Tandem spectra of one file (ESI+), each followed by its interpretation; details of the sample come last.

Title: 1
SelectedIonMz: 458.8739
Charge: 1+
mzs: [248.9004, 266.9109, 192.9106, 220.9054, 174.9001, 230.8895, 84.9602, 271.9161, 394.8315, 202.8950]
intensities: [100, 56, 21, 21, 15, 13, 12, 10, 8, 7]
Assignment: Likely inorganic or metal-containing ion. Estimated probability 0.80. It comes off at 541 s.

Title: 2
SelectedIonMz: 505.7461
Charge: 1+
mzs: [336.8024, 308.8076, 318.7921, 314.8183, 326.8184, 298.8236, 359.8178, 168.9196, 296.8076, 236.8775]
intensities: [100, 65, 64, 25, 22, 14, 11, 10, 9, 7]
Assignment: Likely inorganic or metal-containing ion. Estimated probability 0.80. It comes off at 542 s.

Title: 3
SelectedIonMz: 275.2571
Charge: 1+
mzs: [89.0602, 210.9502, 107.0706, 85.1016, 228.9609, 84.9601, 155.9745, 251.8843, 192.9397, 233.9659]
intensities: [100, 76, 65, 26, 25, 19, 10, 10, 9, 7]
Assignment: Ion formula probably C16H35O3+. Estimated probability 0.53. It comes off at 542 s.
Peak assignments: 85.1016: C6H13+; 107.0706: C4H11O3+
Structure candidates for C16H34O3 [M+H]+, most likely first: 2-(2-dodecoxyethoxy)ethanol, CCCCCCCCCCCCOCCOCCO: 0.36; something else: 0.64

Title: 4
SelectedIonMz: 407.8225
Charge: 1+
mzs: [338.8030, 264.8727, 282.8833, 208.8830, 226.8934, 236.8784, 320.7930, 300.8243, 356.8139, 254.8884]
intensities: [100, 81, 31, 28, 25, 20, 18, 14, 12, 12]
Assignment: Likely inorganic or metal-containing ion. Estimated probability 0.80. It comes off at 543 s.

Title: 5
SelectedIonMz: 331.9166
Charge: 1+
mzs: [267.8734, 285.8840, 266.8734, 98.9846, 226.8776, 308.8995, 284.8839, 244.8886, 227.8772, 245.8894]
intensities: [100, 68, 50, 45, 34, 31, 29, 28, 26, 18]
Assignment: Likely inorganic or metal-containing ion. Estimated probability 0.80. It comes off at 543 s.

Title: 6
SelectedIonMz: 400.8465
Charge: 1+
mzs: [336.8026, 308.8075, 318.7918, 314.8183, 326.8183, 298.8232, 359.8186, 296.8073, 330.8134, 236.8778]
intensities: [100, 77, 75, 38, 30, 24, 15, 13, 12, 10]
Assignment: Likely inorganic or metal-containing ion. Estimated probability 0.80. It comes off at 543 s.

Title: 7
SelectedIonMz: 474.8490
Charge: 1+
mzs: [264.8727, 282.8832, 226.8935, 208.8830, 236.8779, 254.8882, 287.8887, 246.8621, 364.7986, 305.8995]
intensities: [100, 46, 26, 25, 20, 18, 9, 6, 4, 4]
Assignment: Likely inorganic or metal-containing ion. Estimated probability 0.80. It comes off at 543 s.

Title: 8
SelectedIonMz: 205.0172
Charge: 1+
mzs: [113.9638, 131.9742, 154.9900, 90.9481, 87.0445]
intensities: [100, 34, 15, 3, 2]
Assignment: Likely inorganic or metal-containing ion. Estimated probability 0.80. It comes off at 543 s.

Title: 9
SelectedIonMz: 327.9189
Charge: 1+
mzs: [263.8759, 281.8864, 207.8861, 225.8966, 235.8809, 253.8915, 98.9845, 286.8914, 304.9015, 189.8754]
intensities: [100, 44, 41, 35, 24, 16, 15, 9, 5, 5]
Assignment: Likely inorganic or metal-containing ion. Estimated probability 0.80. It comes off at 544 s.

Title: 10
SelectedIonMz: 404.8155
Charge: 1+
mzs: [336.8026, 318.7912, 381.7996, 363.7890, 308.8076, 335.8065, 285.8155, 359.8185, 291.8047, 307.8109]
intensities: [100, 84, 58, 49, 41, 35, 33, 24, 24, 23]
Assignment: Likely inorganic or metal-containing ion. Estimated probability 0.80. It comes off at 544 s.

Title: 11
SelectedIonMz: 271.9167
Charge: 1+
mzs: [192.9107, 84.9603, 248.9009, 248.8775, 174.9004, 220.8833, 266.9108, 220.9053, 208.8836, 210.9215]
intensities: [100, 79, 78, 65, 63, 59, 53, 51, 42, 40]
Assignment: Likely inorganic or metal-containing ion. Estimated probability 0.80. It comes off at 545 s.

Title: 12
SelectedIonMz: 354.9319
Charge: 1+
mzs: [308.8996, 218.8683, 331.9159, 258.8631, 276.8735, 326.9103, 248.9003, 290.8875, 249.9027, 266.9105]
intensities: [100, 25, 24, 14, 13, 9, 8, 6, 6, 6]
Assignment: Likely inorganic or metal-containing ion. Estimated probability 0.80. It comes off at 545 s.

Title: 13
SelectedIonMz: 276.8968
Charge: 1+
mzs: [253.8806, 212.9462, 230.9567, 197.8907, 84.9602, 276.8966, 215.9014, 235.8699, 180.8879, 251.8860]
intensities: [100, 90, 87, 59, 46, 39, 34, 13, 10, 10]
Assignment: Likely inorganic or metal-containing ion. Estimated probability 0.80. It comes off at 545 s.

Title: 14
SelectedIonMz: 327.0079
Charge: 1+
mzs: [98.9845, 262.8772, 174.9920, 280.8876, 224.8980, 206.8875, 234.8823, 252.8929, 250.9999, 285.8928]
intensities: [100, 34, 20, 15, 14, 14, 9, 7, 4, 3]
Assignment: Likely formula C9H18Cl3O4P ([M+H]+, ion C9H19Cl3O4P+). It comes off at 546 s.

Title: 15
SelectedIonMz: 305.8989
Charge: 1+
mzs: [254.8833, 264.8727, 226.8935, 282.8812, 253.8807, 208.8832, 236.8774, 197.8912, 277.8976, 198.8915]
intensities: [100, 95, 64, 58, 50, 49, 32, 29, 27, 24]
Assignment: Likely inorganic or metal-containing ion. Estimated probability 0.80. It comes off at 547 s.

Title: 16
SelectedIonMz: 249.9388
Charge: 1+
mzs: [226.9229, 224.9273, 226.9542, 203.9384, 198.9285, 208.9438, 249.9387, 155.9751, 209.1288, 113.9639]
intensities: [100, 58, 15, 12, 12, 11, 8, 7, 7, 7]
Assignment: Likely inorganic or metal-containing ion. Estimated probability 0.80. It comes off at 547 s.

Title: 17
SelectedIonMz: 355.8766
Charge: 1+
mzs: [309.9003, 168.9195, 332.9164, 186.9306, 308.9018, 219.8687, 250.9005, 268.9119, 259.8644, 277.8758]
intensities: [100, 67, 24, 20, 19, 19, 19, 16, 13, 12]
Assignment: Likely inorganic or metal-containing ion. This scan alone may not settle the call. Estimated probability 0.75. It comes off at 549 s.

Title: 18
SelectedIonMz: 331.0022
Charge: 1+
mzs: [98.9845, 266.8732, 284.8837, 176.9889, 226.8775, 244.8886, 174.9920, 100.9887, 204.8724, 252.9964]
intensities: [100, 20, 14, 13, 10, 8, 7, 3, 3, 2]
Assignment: Likely inorganic or metal-containing ion. Estimated probability 0.80. It comes off at 553 s.

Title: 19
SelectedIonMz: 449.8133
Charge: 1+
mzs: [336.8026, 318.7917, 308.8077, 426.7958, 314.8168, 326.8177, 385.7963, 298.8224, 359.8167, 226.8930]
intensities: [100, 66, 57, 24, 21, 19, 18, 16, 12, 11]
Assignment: Likely inorganic or metal-containing ion. Estimated probability 0.80. It comes off at 564 s.

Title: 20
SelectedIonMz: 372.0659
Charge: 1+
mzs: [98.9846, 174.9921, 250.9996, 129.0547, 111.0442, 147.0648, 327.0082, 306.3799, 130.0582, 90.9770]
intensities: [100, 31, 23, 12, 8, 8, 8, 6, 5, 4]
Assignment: By mass alone: 129.0547 C6H9O3+, 111.0442 C6H7O2+. No confident formula. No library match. It comes off at 571 s.

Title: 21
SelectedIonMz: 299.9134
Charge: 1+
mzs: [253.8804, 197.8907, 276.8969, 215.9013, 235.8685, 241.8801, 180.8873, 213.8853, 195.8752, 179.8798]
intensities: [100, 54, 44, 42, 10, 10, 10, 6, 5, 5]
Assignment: Likely inorganic or metal-containing ion. Estimated probability 0.80. It comes off at 585 s.

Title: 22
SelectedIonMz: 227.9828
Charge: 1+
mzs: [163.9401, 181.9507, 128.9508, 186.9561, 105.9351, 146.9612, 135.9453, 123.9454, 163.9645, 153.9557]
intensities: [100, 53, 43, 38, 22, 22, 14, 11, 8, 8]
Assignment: Likely inorganic or metal-containing ion. Estimated probability 0.80. It comes off at 594 s.

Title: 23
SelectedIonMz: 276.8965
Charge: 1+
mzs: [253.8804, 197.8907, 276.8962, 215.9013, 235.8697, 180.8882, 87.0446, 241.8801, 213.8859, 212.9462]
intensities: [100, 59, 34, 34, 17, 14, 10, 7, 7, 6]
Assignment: Likely inorganic or metal-containing ion. Estimated probability 0.80. It comes off at 599 s.

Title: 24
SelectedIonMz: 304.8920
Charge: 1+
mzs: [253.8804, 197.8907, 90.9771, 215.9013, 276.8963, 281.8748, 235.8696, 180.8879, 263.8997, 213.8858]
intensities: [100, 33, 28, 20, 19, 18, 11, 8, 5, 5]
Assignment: Likely inorganic or metal-containing ion. Estimated probability 0.80. It comes off at 599 s.

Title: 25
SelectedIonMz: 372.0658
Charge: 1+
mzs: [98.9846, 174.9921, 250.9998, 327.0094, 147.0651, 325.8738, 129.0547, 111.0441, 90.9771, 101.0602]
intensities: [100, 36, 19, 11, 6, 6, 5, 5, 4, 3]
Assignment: Likely inorganic or metal-containing ion. This scan alone may not settle the call. Estimated probability 0.78. It comes off at 608 s.

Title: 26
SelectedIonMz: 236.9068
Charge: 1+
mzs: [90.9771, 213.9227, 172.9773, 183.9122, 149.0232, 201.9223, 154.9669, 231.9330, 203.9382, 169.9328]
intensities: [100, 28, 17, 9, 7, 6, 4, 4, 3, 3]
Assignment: Likely inorganic or metal-containing ion. Estimated probability 0.80. It comes off at 626 s.

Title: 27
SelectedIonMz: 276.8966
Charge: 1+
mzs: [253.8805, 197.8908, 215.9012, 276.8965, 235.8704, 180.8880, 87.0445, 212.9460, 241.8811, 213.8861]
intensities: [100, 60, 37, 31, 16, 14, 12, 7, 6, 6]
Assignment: Likely inorganic or metal-containing ion. Estimated probability 0.80. It comes off at 635 s.

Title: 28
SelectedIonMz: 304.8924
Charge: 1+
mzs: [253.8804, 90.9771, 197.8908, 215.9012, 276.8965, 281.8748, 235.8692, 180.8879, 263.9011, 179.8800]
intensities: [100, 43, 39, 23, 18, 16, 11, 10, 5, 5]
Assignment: Likely inorganic or metal-containing ion. Estimated probability 0.80. It comes off at 646 s.

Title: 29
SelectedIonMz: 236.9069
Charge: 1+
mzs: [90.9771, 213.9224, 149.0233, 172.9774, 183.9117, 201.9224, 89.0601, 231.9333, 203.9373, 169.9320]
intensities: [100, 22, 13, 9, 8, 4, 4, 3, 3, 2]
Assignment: Likely inorganic or metal-containing ion. Estimated probability 0.80. It comes off at 650 s.

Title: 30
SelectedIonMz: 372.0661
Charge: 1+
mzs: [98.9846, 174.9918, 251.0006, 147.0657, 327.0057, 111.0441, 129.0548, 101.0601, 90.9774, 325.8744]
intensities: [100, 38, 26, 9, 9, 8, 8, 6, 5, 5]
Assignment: By mass alone: 147.0657 C6H11O4+, 129.0548 C6H9O3+, 111.0441 C6H7O2+, 101.0601 C5H9O2+. Candidate ion formulas, none certain: C9H20NNaO11P+ 0.39. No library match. It comes off at 660 s.

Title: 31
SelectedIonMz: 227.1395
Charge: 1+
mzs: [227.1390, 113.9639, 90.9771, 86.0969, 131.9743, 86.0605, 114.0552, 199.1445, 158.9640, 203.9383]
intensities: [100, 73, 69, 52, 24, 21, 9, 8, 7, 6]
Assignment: Likely formula C11H18N2O3 ([M+H]+, ion C11H19N2O3+). It comes off at 668 s.

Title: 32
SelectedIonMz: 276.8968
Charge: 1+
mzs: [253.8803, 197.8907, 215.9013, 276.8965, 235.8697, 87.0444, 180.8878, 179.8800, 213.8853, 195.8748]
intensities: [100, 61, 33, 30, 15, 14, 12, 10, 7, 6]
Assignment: Likely inorganic or metal-containing ion. Estimated probability 0.80. It comes off at 676 s.

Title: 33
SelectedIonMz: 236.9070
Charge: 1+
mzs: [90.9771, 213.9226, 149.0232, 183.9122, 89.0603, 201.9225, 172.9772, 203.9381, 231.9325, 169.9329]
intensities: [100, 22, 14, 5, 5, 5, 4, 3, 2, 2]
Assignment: Likely inorganic or metal-containing ion. Estimated probability 0.80. It comes off at 686 s.

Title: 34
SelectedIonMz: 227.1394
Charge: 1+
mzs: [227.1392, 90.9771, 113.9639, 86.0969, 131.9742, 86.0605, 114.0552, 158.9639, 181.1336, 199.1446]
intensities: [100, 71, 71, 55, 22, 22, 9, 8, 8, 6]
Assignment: Likely formula C11H18N2O3 ([M+H]+, ion C11H19N2O3+). It comes off at 689 s.

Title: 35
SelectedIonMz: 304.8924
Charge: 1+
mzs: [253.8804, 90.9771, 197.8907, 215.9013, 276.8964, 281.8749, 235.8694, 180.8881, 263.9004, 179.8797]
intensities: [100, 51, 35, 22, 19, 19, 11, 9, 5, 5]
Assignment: Likely inorganic or metal-containing ion. Estimated probability 0.80. It comes off at 697 s.

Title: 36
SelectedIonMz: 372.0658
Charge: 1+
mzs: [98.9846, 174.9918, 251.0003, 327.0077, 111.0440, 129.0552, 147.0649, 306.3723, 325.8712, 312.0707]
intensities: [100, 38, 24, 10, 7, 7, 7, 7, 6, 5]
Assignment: By mass alone: 129.0552 C6H9O3+, 111.0440 C6H7O2+. No confident formula. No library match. It comes off at 712 s.

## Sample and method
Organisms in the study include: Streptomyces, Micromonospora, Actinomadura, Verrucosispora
Mass spectrometer: Q Exactive
Strain: PTE-005
Extract: ethyl acetate
Time: 7 days
Method: Q Exactive, C18, positive mode
Medium: medium A1
Material: bacterial culture crude extract
Title: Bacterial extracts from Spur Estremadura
Tags: Spur Estremadura, Bacteria, Marine bacteria
Repository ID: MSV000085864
